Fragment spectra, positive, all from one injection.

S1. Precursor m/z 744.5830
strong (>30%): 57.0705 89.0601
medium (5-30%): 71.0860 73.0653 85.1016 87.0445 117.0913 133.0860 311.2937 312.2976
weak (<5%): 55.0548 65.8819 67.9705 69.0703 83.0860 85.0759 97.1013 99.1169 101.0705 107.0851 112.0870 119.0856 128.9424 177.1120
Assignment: Fragments with one fitting formula: 133.0860 C6H13O3+, 117.0913 C6H13O2+, 89.0601 C4H9O2+, 87.0445 C4H7O2+, 85.1016 C6H13+, 73.0653 C4H9O+, 71.0860 C5H11+. Possible markers: 133.0860 (polyethylene glycol unit), 89.0601 (polyethylene glycol unit). tR 550 s.

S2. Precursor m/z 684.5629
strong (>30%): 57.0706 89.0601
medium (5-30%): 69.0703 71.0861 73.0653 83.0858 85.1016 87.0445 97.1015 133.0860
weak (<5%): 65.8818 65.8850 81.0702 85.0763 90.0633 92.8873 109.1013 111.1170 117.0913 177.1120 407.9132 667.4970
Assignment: Fragments with one fitting formula: 133.0860 C6H13O3+, 97.1015 C7H13+, 89.0601 C4H9O2+, 87.0445 C4H7O2+, 85.1016 C6H13+, 83.0858 C6H11+, 73.0653 C4H9O+, 71.0861 C5H11+, 69.0703 C5H9+. Possible markers: 133.0860 (polyethylene glycol unit), 89.0601 (polyethylene glycol unit). tR 550 s.

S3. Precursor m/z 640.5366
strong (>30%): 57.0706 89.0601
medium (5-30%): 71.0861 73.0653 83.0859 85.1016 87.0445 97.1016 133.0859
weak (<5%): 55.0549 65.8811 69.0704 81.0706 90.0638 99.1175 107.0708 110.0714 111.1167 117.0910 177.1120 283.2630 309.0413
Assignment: Fragments with one fitting formula: 133.0859 C6H13O3+, 97.1016 C7H13+, 89.0601 C4H9O2+, 87.0445 C4H7O2+, 85.1016 C6H13+, 83.0859 C6H11+, 73.0653 C4H9O+, 71.0861 C5H11+. Possible markers: 133.0859 (polyethylene glycol unit), 89.0601 (polyethylene glycol unit). tR 549 s.

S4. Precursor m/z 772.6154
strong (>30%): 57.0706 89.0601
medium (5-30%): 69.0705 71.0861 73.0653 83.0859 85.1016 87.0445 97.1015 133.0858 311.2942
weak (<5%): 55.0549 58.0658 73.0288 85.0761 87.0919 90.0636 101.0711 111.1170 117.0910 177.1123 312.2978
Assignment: Fragments with one fitting formula: 133.0858 C6H13O3+, 97.1015 C7H13+, 89.0601 C4H9O2+, 87.0445 C4H7O2+, 85.1016 C6H13+, 83.0859 C6H11+, 73.0653 C4H9O+, 71.0861 C5H11+, 69.0705 C5H9+. Possible markers: 133.0858 (polyethylene glycol unit), 89.0601 (polyethylene glycol unit). tR 549 s.

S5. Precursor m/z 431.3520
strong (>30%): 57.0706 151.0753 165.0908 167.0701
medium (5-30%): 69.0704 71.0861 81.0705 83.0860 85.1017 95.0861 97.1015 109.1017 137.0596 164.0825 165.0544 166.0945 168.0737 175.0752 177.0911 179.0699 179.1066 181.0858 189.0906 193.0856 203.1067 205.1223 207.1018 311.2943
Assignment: Fragments with one fitting formula: 109.1017 C8H13+, 97.1015 C7H13+, 95.0861 C7H11+, 85.1017 C6H13+, 83.0860 C6H11+, 81.0705 C6H9+, 71.0861 C5H11+, 69.0704 C5H9+. tR 549 s.

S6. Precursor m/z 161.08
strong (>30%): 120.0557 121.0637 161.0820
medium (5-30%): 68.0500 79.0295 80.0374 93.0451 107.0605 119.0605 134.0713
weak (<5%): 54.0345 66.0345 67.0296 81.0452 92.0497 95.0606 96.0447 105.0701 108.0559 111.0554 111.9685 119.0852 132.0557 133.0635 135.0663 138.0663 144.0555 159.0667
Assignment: Fragments with one fitting formula: 108.0559 C5H6N3+, 107.0605 C6H7N2+, 96.0447 C5H6NO+, 95.0606 C5H7N2+, 93.0451 C5H5N2+, 79.0295 C4H3N2+, 68.0500 C4H6N+, 67.0296 C3H3N2+, 66.0345 C4H4N+. tR 549 s.

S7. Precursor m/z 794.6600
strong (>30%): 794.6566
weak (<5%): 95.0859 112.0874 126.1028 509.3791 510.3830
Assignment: Fragments with one fitting formula: 126.1028 C6H12N3+, 112.0874 C5H10N3+, 95.0859 C7H11+. tR 550 s.

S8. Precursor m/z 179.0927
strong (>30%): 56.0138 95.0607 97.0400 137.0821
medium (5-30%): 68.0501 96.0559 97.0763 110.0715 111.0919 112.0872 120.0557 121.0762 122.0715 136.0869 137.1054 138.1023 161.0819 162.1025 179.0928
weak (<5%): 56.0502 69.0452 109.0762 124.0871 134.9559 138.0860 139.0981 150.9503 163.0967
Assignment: Fragments with one fitting formula: 137.0821 C6H9N4+, 136.0869 C7H10N3+, 122.0715 C6H8N3+, 121.0762 C7H9N2+, 120.0557 C6H6N3+, 112.0872 C5H10N3+, 111.0919 C6H11N2+, 110.0715 C5H8N3+, 97.0763 C5H9N2+, 97.0400 C4H5N2O+, 96.0559 C4H6N3+, 95.0607 C5H7N2+, 68.0501 C4H6N+. tR 550 s.

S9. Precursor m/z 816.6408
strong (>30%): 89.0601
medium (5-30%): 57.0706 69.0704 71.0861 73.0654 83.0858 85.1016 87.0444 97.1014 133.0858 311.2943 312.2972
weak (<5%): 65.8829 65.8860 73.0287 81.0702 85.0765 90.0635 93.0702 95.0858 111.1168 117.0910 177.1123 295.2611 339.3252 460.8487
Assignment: Fragments with one fitting formula: 133.0858 C6H13O3+, 97.1014 C7H13+, 89.0601 C4H9O2+, 87.0444 C4H7O2+, 85.1016 C6H13+, 83.0858 C6H11+, 73.0654 C4H9O+, 71.0861 C5H11+, 69.0704 C5H9+. Possible markers: 133.0858 (polyethylene glycol unit), 89.0601 (polyethylene glycol unit). tR 548 s.

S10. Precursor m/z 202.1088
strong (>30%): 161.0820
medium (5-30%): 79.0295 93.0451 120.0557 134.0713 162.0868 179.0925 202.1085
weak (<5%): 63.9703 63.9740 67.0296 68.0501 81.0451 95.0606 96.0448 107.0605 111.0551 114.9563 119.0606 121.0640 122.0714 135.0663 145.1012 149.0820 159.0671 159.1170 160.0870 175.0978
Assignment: Fragments with one fitting formula: 134.0713 C7H8N3+, 120.0557 C6H6N3+, 93.0451 C5H5N2+, 79.0295 C4H3N2+. tR 548 s.

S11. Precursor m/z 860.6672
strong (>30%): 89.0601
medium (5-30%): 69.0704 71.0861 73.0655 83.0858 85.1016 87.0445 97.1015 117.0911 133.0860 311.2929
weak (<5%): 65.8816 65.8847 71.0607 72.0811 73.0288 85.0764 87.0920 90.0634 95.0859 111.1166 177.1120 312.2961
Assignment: Fragments with one fitting formula: 133.0860 C6H13O3+, 117.0911 C6H13O2+, 97.1015 C7H13+, 89.0601 C4H9O2+, 87.0445 C4H7O2+, 85.1016 C6H13+, 83.0858 C6H11+, 71.0861 C5H11+, 69.0704 C5H9+. Possible markers: 133.0860 (polyethylene glycol unit), 89.0601 (polyethylene glycol unit). tR 551 s.

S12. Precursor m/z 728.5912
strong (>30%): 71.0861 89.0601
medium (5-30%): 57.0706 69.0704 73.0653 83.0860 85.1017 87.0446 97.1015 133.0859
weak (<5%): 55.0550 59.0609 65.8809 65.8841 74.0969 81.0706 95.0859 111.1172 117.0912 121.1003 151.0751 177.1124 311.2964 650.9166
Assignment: Fragments with one fitting formula: 133.0859 C6H13O3+, 97.1015 C7H13+, 89.0601 C4H9O2+, 87.0446 C4H7O2+, 85.1017 C6H13+, 83.0860 C6H11+, 73.0653 C4H9O+, 71.0861 C5H11+, 69.0704 C5H9+. Possible markers: 133.0859 (polyethylene glycol unit), 89.0601 (polyethylene glycol unit). tR 548 s.

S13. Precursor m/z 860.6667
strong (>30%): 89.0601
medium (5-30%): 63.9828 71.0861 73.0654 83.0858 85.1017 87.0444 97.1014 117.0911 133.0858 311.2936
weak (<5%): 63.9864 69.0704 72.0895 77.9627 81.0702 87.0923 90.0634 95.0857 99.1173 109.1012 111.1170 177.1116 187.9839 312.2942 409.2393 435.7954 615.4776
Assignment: Fragments with one fitting formula: 133.0858 C6H13O3+, 117.0911 C6H13O2+, 97.1014 C7H13+, 89.0601 C4H9O2+, 87.0444 C4H7O2+, 85.1017 C6H13+, 83.0858 C6H11+, 73.0654 C4H9O+, 71.0861 C5H11+. Possible markers: 133.0858 (polyethylene glycol unit), 89.0601 (polyethylene glycol unit). tR 547 s.

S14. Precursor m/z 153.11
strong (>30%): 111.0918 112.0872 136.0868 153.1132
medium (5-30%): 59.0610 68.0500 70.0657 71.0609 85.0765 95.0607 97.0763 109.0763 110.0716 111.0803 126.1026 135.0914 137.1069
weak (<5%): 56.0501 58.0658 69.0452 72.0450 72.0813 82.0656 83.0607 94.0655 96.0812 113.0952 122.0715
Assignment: Fragments with one fitting formula: 85.0765 C4H9N2+, 71.0609 C3H7N2+, 70.0657 C4H8N+. Possible markers: 70.0657 (proline immonium). tR 550 s.

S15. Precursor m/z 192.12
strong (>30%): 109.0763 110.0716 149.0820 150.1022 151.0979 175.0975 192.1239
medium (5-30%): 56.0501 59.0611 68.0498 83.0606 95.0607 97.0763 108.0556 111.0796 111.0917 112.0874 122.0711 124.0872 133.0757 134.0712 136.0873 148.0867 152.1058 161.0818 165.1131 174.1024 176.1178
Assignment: Fragments with one fitting formula: 111.0917 C6H11N2+. tR 549 s.

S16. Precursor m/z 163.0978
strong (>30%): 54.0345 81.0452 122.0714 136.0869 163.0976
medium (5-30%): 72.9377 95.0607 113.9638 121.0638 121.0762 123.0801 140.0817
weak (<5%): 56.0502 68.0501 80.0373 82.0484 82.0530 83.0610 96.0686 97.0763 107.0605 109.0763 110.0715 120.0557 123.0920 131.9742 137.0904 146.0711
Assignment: Fragments with one fitting formula: 136.0869 C7H10N3+, 122.0714 C6H8N3+, 121.0762 C7H9N2+, 95.0607 C5H7N2+, 81.0452 C4H5N2+. tR 549 s.

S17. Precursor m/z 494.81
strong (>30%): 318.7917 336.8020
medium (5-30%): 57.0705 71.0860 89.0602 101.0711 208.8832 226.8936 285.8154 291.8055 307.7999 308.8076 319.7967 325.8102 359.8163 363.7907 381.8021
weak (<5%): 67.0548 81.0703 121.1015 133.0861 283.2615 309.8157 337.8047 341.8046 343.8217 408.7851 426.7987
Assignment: Reads as inorganic or metal-containing ion. Confidence 0.80. tR 548 s.

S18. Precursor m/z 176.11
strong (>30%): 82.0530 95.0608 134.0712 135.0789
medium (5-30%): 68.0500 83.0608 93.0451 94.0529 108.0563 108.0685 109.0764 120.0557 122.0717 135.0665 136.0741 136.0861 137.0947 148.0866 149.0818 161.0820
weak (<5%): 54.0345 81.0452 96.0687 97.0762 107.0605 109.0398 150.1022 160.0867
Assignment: No annotation. tR 548 s.

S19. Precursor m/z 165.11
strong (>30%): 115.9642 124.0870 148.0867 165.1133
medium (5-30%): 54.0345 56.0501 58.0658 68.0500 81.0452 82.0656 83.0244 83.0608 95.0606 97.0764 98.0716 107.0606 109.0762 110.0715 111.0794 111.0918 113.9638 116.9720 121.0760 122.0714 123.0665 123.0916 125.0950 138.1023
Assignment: Fragments with one fitting formula: 111.0918 C6H11N2+, 98.0716 C4H8N3+, 97.0764 C5H9N2+, 83.0608 C4H7N2+, 82.0656 C5H8N+, 68.0500 C4H6N+. tR 549 s.

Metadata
Species: Euphorbiaceae
MS platform: Q-Exactive Plus
Preparation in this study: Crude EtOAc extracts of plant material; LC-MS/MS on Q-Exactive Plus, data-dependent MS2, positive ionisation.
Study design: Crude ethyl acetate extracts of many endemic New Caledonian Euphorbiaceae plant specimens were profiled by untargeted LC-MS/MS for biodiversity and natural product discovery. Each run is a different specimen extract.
Extract: ethyl acetate
Setting: New Caledonia
Method: Q-Exactive Plus, ddMS2, positive mode
Material: plant crude extract
Title: New Caledonian Euphorbiaceae part2
Accession: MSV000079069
